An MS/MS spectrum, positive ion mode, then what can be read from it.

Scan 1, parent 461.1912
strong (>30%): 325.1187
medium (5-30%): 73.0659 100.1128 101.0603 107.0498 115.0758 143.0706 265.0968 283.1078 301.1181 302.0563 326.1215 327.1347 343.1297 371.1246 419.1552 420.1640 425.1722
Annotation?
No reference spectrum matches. No formula scored well. Mass differences fit 2 H2O to 425.1722. By mass alone: 115.0758 C6H11O2+, 107.0498 C7H7O+, 101.0603 C5H9O2+, 100.1128 C6H14N+. Retention time: 223 s.

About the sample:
Species: Fusarium fujikuroi
Acquired on: Q Exactive
Study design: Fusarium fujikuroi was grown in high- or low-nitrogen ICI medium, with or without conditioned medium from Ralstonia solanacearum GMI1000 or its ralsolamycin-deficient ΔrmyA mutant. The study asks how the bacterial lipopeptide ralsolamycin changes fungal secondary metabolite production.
Sample metadata: medium: high-nitrogen ICI medium (60 mM NH4NO3); material: culture extract; treatment: conditioned medium of R. solanacearum GMI1000 (ralsolamycin producer)
Study: Fusarium
